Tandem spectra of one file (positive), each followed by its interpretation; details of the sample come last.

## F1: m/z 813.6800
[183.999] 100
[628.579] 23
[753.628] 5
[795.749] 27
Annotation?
A weak lead: SM 42:2;O2, C47H93N2O6P, [M+H]+. A better scan would help confirm this. Retention 4034 s.
Peak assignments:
  183.999 = C3H7NO6P+
  628.579 = C38H79NO3P+

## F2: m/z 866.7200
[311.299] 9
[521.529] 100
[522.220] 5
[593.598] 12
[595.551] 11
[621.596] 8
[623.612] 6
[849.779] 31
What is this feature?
Best ion formula, uncertain: C55H96NO6+. Retention 4043 s.
Peak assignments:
  521.529 = C35H69O2+
  593.598 = C43H77+
  621.596 = C44H77O+
  623.612 = C44H79O+

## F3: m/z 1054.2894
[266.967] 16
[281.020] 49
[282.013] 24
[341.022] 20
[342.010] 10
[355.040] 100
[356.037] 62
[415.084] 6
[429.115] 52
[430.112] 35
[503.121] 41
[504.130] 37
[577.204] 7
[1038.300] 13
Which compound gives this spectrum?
Reads as siloxane background ion. A better scan would help confirm this. Retention 4045 s.

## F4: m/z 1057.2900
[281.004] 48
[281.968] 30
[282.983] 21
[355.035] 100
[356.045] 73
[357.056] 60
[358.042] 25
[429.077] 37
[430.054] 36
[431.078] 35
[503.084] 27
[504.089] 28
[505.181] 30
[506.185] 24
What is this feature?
Reads as siloxane background ion. A better scan would help confirm this. Retention 4046 s.

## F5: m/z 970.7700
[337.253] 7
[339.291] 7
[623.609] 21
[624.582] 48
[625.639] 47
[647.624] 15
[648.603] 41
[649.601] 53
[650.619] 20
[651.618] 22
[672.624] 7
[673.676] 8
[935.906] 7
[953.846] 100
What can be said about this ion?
Best ion formula, uncertain: C63H102NO6+. What was isolated is the M+2 isotope of that ion. Retention 4057 s.

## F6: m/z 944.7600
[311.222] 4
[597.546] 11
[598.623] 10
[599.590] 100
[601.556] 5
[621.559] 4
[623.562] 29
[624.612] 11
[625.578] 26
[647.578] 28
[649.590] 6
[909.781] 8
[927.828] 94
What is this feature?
Best ion formula, uncertain: C61H102NO6+. A better scan would help confirm this. Retention 4057 s.

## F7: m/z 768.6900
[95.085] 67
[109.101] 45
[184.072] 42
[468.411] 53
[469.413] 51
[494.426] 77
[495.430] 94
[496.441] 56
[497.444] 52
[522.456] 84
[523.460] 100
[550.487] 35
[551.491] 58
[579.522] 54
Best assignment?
Low-mass fragments fit 109.101 C8H13+, 95.085 C7H11+. No confident formula. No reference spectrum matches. Retention 4060 s.

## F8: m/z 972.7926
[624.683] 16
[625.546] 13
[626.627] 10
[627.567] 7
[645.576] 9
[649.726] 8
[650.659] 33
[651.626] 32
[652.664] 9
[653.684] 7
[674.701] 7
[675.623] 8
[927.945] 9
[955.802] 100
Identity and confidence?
Best ion formula, uncertain: C63H106NO6+. Retention 4068 s.

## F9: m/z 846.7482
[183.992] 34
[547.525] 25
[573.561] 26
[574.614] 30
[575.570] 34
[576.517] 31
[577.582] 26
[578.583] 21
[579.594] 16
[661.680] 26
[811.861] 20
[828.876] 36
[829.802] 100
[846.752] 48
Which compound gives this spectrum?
Best ion formula, uncertain: C53H100NO6+. Retention 4068 s.

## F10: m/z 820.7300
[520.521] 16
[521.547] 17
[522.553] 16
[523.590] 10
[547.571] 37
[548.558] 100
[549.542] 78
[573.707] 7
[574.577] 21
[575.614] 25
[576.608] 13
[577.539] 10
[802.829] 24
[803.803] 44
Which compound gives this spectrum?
Best ion formula, uncertain: C51H98NO6+. A better scan would help confirm this. Retention 4069 s.

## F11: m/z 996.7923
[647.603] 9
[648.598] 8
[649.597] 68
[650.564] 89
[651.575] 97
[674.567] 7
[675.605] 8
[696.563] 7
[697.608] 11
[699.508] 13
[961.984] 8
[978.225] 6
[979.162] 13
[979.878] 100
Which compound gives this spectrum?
Best ion formula, uncertain: C65H106NO6+. Retention 4074 s.
Peak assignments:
  650.564 = C47H72N+
  674.567 = C42H76NO5+
  675.605 = C47H79O2+
  697.608 = C46H81O4+

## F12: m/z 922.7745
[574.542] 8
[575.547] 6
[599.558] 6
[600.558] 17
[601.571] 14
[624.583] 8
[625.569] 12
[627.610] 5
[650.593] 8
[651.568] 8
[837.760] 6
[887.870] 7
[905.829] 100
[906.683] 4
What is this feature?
Best ion formula, uncertain: C59H104NO6+. A better scan would help confirm this. Some main peaks are unassigned, so the spectrum may be mixed. Retention 4080 s.

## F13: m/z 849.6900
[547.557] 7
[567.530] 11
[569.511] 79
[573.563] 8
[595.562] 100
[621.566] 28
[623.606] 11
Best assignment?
Best ion formula, uncertain: C53H94NaO6+. Retention 4085 s.
Peak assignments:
  567.530 = C36H71O4+
  569.511 = C35H69O5+
  595.562 = C38H75O4+

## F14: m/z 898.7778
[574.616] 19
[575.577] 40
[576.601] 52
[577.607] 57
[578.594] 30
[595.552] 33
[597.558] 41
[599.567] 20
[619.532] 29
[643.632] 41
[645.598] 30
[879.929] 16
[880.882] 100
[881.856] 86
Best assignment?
Best ion formula, uncertain: C57H104NO6+. Retention 4088 s.

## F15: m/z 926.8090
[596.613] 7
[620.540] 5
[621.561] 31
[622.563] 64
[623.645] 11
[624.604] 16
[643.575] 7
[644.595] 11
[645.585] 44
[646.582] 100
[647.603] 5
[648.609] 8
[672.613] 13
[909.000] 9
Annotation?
Best ion formula, uncertain: C59H108NO6+. Retention 4089 s.
Peak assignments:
  622.563 = C43H74O2+•
  623.645 = C45H83+
  624.604 = C43H78NO+
  644.595 = C42H78NO3+
  672.613 = C40H82NO6+

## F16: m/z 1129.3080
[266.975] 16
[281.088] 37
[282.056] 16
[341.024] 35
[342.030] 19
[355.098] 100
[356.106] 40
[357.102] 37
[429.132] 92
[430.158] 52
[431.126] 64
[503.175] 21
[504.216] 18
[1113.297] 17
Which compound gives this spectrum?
Reads as siloxane background ion. A better scan would help confirm this. Retention 4091 s.

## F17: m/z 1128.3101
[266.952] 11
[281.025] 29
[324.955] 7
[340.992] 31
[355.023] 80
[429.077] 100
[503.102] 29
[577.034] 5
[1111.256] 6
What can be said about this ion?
Reads as siloxane background ion. A better scan would help confirm this. Retention 4092 s.

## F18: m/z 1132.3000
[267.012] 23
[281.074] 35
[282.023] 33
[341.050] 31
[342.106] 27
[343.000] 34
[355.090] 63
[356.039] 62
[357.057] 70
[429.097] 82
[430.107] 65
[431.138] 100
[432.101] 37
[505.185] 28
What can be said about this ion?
Reads as siloxane background ion. A better scan would help confirm this. Retention 4093 s.

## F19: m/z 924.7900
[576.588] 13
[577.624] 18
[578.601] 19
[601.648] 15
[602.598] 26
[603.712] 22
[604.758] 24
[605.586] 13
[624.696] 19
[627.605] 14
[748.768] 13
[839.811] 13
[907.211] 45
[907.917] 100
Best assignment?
Best ion formula, uncertain: C59H106NO6+. A better scan would help confirm this. Retention 4101 s.

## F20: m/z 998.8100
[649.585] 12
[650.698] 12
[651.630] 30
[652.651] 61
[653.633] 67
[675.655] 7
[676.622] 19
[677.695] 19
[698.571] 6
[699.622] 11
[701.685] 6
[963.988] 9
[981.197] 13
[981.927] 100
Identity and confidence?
Best ion formula, uncertain: C65H108NO6+. Retention 4101 s.

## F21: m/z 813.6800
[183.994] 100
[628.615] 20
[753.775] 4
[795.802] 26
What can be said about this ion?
Best ion formula, uncertain: C47H94N2O6P+. Retention 4102 s.

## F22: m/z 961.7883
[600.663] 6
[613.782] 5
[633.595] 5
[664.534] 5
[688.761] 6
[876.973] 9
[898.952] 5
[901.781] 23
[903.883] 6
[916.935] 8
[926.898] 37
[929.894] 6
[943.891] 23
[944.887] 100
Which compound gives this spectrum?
Best ion formula, uncertain: C61H105N2O6+. Another ion of the same compound would help confirm this. Some main peaks are unassigned, so the spectrum may be mixed. Retention 4112 s.

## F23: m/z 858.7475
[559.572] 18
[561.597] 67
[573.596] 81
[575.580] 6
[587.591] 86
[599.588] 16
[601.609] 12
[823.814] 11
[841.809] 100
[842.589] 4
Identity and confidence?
Best ion formula, uncertain: C54H100NO6+. Some main peaks are unassigned, so the spectrum may be mixed. Retention 4112 s.

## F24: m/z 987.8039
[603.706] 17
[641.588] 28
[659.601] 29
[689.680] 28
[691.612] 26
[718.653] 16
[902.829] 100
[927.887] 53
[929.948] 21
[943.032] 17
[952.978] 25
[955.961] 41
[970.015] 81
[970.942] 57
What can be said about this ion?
Best ion formula, uncertain: C63H107N2O6+. Another ion of the same compound would help confirm this. Retention 4117 s.

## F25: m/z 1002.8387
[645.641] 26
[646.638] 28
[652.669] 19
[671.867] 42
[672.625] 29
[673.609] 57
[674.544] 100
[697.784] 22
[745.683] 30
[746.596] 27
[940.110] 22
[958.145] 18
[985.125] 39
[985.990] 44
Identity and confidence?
Best ion formula, uncertain: C65H112NO6+. Likely class: Glycerolipids. Retention 4117 s.
Peak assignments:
  646.638 = C47H82+•
  672.625 = C44H82NO3+
  673.609 = C44H81O4+
  745.683 = C52H89O2+

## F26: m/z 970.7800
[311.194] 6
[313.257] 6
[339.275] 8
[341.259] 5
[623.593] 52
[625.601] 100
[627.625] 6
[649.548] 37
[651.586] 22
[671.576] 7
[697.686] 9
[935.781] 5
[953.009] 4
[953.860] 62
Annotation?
Best ion formula, uncertain: C63H104NO6+. Retention 4119 s.

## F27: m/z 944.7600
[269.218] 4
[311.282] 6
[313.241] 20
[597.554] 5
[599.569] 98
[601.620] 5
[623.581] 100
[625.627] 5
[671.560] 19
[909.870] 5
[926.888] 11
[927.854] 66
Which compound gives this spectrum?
Best ion formula, uncertain: C61H102NO6+. A better scan would help confirm this. Retention 4121 s.

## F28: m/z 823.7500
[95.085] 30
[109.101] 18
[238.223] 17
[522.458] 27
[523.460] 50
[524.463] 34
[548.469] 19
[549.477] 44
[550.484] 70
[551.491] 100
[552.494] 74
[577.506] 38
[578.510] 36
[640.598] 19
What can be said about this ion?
Composition C51H100NO6+; not identified further. Likely class: Glycerolipids. What was isolated is the M+1 isotope of that ion. Retention 4124 s.

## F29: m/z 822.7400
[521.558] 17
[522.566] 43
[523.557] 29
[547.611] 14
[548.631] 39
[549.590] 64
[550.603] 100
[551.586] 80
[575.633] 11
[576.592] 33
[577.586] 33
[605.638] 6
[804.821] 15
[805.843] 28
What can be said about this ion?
Composition C51H98NO6+; not identified further. What was isolated is the M+2 isotope of that ion. Retention 4126 s.

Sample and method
Species: Mus musculus
Mass spectrometer: LTQ Orbitrap Velos
Run details: time: 7 days; method: lipidomics LC-MS/MS positive mode, LTQ Orbitrap Velos; material: lung
Dataset: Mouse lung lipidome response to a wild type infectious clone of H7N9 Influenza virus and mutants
